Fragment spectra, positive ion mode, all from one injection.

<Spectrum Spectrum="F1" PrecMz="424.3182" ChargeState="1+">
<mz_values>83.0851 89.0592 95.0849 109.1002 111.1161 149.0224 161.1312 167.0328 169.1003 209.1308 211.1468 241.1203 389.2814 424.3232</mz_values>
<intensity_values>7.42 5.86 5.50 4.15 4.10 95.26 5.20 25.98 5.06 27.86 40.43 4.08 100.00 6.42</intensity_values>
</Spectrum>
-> Ion formula probably C28H42NO2+. Elutes at 11.1 min.
Fragment ions: 83.0851 = C6H11+; 95.0849 = C7H11+; 109.1002 = C8H13+; 111.1161 = C8H15+; 161.1312 = C12H17+; 169.1003 = C13H13+; 209.1308 = C16H17+; 211.1468 = C16H19+; 241.1203 = C16H17O2+; 389.2814 = C28H37O+ (loss of H2O + NH3); 424.3232 = C28H42NO2+ precursor

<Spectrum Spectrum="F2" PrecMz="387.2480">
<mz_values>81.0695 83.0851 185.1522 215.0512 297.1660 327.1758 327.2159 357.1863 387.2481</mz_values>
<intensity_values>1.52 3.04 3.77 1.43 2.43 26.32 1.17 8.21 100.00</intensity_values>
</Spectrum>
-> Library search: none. Formula: undetermined. By mass alone: 83.0851 C6H11+, 81.0695 C6H9+. Elutes at 11.1 min.

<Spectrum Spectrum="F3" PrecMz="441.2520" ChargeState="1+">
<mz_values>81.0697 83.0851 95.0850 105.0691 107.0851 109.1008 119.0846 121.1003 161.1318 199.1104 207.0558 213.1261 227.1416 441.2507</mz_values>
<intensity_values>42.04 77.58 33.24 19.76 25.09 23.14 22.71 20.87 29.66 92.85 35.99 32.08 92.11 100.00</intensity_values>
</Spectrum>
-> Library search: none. Formula candidates: C28H38ClO2+, score 0.24. By mass alone: 161.1318 C12H17+, 121.1003 C9H13+, 119.0846 C9H11+, 109.1008 C8H13+, 107.0851 C8H11+, 105.0691 C8H9+, 95.0850 C7H11+, 83.0851 C6H11+, 81.0697 C6H9+. Elutes at 11.2 min.

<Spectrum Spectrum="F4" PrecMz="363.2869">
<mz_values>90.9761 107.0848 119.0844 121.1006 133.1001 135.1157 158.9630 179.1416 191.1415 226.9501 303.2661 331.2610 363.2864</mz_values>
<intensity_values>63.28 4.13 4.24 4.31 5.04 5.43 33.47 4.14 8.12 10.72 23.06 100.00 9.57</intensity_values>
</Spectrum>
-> Ion C23H39O3+, likely [M+H]+ of C23H38O3; structure open. Elutes at 11.2 min.
Fragment ions: 107.0848 = C8H11+; 119.0844 = C9H11+; 121.1006 = C9H13+; 133.1001 = C10H13+; 135.1157 = C10H15+; 179.1416 = C12H19O+; 191.1415 = C13H19O+; 303.2661 = C21H35O+ (loss of C2H4O2); 331.2610 = C22H35O2+ (loss of CH4O); 363.2864 = C23H39O3+ precursor

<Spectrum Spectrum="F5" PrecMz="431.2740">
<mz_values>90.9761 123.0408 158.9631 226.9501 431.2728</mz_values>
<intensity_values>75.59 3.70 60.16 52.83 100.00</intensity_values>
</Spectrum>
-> Ion formula C24H40NaO5+; adduct and structure open. Another ion of the same compound would help confirm this. Some main peaks are unassigned, so the spectrum may be mixed. Elutes at 11.3 min.

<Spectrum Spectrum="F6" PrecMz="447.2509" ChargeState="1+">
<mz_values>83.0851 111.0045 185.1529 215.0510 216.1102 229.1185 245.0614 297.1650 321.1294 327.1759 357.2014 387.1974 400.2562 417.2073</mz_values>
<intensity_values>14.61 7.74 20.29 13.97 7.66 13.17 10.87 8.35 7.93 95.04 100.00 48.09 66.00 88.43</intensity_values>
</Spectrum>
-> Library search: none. Formula: undetermined. By mass alone: 83.0851 C6H11+. Elutes at 11.3 min.

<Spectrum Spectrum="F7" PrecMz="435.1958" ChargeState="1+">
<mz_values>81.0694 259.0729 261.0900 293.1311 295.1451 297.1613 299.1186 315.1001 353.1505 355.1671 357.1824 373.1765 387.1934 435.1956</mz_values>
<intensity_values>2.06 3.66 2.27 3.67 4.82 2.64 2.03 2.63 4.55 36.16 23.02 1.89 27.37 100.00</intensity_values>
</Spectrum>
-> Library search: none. Formula candidates: C27H31O3S+, score 0.30. Precursor loses CH4S to 387.1934. By mass alone: 81.0694 C6H9+. Elutes at 11.4 min.

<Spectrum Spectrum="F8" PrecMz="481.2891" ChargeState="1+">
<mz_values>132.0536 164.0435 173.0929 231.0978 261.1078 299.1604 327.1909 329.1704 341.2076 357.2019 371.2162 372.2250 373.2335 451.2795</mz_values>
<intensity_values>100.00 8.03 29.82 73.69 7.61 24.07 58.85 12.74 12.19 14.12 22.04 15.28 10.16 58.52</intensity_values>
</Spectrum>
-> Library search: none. Formula candidates: C28H42NaO5+, score 0.12. Precursor loses CH2O to 451.2795. Elutes at 11.4 min.

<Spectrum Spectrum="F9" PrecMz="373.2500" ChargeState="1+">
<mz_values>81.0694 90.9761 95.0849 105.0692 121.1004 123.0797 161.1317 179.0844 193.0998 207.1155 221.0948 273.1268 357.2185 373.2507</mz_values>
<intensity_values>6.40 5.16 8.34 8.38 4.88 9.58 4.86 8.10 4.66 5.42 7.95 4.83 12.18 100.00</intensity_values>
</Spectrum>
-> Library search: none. Formula candidates: C27H33O+, score 0.73. Assuming C27H33O+: fragment formulas: 357.2185 C26H29O+, 221.0948 C16H13O+, 207.1155 C16H15+, 193.0998 C15H13+, 179.0844 C14H11+, 161.1317 C12H17+, 123.0797 C8H11O+, 121.1004 C9H13+, 105.0692 C8H9+, 95.0849 C7H11+, 81.0694 C6H9+. Elutes at 11.6 min.

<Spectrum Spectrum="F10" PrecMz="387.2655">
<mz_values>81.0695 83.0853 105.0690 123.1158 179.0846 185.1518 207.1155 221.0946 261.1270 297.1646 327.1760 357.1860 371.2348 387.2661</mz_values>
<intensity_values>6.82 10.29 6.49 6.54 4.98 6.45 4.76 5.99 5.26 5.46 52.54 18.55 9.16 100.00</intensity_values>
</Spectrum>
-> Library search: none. Formula: undetermined. By mass alone: 123.1158 C9H15+, 105.0690 C8H9+, 83.0853 C6H11+, 81.0695 C6H9+. Elutes at 11.7 min.

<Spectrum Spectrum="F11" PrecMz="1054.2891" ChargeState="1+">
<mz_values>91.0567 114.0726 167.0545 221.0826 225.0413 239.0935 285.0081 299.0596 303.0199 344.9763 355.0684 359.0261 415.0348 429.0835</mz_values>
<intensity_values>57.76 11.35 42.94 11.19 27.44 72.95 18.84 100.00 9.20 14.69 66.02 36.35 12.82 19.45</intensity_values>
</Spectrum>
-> Likely siloxane background ion. Elutes at 12.4 min.

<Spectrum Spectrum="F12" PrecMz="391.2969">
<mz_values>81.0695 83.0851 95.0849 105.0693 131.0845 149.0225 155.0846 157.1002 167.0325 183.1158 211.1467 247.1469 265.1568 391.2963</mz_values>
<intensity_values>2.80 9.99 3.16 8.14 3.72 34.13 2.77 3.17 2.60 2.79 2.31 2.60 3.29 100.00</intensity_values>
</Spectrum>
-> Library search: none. Formula: undetermined. By mass alone: 157.1002 C12H13+, 155.0846 C12H11+, 131.0845 C10H11+, 105.0693 C8H9+, 95.0849 C7H11+, 83.0851 C6H11+, 81.0695 C6H9+. Elutes at 12.5 min.

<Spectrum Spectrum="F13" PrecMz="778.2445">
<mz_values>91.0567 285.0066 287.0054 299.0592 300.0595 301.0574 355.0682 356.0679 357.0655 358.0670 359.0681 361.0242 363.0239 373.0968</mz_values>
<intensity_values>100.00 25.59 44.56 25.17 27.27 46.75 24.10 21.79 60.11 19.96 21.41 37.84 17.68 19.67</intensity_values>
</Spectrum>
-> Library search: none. Formula: undetermined. Elutes at 12.7 min.

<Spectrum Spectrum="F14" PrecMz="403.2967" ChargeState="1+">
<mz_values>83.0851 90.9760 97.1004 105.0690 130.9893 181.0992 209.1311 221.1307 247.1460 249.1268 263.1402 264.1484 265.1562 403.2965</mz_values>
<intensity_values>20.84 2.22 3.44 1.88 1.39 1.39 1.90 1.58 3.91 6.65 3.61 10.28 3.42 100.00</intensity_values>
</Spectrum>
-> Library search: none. Formula: undetermined. By mass alone: 105.0690 C8H9+, 97.1004 C7H13+, 83.0851 C6H11+. Elutes at 12.7 min.

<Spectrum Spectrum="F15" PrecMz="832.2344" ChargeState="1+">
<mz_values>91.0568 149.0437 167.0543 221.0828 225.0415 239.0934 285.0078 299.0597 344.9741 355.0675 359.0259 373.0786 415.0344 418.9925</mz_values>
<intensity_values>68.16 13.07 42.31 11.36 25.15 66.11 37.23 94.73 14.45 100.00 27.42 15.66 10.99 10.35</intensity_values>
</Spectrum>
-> Likely siloxane background ion. Elutes at 13.0 min.

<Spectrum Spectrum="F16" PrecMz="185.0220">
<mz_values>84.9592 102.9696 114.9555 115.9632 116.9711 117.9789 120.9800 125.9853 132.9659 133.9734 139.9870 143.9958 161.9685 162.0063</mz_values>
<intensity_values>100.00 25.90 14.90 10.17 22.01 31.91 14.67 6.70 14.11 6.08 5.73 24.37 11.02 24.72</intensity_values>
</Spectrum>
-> Likely inorganic or metal-containing ion. Elutes at 13.4 min.

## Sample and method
Source given for the study: environmental samples
Mass spectrometer: Q Exactive
Extract: PPL solid-phase extraction
Bloom: 3
Setting: BEAST 2018 mesocosm experiment
Material: seawater dissolved organic matter
Data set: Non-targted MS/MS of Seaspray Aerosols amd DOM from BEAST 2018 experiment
Tags: DOM, Seaspray, Aerosol
